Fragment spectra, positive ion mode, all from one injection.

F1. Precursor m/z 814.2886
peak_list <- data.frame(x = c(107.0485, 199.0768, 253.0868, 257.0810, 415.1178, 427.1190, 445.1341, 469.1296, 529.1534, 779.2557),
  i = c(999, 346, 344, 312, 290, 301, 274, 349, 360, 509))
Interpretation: Assigned ions: 779.2557 C40H43O16+, 199.0768 C13H11O2+, 107.0485 C7H7O+. Ion formula probably C40H48NO17+. Likely class: Stilbenes. Elutes at 2.0 min.

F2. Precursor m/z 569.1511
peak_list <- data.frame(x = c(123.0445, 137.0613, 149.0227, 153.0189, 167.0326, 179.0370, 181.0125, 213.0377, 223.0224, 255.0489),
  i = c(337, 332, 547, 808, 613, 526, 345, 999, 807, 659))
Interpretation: Ion formula probably C25H29O15+. Elutes at 2.1 min.

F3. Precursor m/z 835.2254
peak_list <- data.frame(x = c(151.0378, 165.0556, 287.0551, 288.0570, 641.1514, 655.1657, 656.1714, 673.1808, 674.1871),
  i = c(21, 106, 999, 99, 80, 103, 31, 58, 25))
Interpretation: [M+K]+ of C40H44O17; a weak lead is OCC1OC(c2c(O)cc(C3C(c4ccc(O)cc4)OC(c4ccc(O)cc4)C3c3cc(O)c(C4OC(CO)C(O)C(O)C4O)c(O)c3)cc2O)C(O)C(O)C1O or something close to it. Elutes at 2.3 min.
Ranked candidates for C40H44O17 [M+K]+: OCC1OC(c2c(O)cc(C3C(c4ccc(O)cc4)OC(c4ccc(O)cc4)C3c3cc(O)c(C4OC(CO)C(O)C(O)C4O)c(O)c3)cc2O)C(O)C(O)C1O: 0.46; other: 0.54

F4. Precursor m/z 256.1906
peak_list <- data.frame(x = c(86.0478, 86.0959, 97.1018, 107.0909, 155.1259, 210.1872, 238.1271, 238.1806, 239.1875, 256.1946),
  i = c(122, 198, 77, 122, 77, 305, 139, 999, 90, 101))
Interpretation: Peaks explained: 238.1806 C14H24NO2+, 210.1872 C13H24NO+, 97.1018 C7H13+, 86.0959 C5H12N+. Ion formula probably C14H26NO3+. Elutes at 2.8 min.

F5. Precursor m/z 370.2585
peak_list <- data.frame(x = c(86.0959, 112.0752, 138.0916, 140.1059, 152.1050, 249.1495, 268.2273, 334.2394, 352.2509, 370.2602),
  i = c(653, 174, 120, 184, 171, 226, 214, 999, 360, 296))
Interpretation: Assigned ions: 352.2509 C20H34NO4+, 334.2394 C20H32NO3+, 86.0959 C5H12N+. C20H36NO5+; most likely C20H35NO5 as [M+H]+. No structure assigned. Elutes at 2.8 min.

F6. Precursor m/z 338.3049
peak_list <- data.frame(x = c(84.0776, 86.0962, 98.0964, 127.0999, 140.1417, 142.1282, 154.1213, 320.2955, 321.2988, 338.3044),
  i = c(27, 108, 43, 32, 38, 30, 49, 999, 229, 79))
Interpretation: Fragment formulas: 320.2955 C21H38NO+, 154.1213 C9H16NO+, 98.0964 C6H12N+, 86.0962 C5H12N+. Ion formula probably C21H40NO2+. Elutes at 3.0 min.

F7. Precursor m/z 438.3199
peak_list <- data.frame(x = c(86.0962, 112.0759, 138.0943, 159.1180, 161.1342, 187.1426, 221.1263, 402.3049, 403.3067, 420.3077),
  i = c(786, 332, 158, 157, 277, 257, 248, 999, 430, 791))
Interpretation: Assigned ions: 420.3077 C25H42NO4+, 402.3049 C25H40NO3+. Ion formula probably C25H44NO5+. Elutes at 3.1 min.

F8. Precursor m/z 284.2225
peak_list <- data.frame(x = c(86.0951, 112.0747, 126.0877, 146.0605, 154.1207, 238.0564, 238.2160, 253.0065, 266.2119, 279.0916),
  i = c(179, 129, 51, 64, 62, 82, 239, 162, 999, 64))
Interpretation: Fragment formulas: 266.2119 C16H28NO2+, 238.2160 C15H28NO+, 112.0747 C6H10NO+, 86.0951 C5H12N+. Ion formula probably C16H30NO3+. Elutes at 3.2 min.

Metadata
Mass spectrometer: Maxis II HD Bruker q-TOF
Run type: standard
Material: (2S)-4-hydroxy-2-(2-hydroxypropan-2-yl)-7-methyl-2,3-dihydrofuro[3,2-g]chromen-5-one
Dataset: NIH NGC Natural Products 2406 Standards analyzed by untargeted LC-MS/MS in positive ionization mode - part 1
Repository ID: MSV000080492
